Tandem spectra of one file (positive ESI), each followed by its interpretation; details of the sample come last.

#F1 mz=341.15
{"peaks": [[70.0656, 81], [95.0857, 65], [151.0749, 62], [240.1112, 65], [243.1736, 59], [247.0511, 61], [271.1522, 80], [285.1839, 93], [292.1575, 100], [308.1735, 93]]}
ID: Small ions: 95.0857 C7H11+. It comes off at 43.5 min.

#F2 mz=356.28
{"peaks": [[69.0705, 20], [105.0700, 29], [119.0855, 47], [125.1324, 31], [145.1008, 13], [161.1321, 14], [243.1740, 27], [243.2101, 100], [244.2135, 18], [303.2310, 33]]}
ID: Small ions: 145.1008 C11H13+, 125.1324 C9H17+, 119.0855 C9H11+, 105.0700 C8H9+. It comes off at 43.5 min.

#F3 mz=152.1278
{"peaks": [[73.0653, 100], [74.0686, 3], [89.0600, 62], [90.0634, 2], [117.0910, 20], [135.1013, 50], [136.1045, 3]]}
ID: Small ions: 135.1013 C6H15O3+. It comes off at 43.6 min.

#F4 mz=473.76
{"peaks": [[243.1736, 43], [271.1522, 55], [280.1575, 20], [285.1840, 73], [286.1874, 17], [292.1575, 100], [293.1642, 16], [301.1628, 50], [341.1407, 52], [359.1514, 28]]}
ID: Unknown. It comes off at 43.6 min.

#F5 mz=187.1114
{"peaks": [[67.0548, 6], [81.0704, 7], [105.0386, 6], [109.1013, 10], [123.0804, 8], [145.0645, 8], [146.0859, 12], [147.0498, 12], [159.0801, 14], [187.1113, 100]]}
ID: Small ions: 109.1013 C8H13+. It comes off at 43.5 min.

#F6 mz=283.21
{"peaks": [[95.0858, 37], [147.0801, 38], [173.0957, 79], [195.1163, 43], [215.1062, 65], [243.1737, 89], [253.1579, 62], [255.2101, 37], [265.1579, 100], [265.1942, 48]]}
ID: Small ions: 95.0858 C7H11+. It comes off at 43.6 min.

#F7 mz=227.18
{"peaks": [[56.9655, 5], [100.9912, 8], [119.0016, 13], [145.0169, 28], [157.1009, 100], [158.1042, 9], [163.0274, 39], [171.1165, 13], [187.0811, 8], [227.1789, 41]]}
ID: Small ions: 171.1165 C13H15+, 157.1009 C12H13+. It comes off at 43.3 min.

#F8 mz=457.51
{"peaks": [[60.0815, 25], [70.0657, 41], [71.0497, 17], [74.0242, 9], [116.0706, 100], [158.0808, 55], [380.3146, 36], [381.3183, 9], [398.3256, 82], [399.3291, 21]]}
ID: Small ions: 158.0808 C7H12NO3+, 116.0706 C5H10NO2+. It comes off at 43.6 min.

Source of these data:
Species: Aspergillus wentii
Acquired on: Q Exactive
Title: FAC-MS A terreus
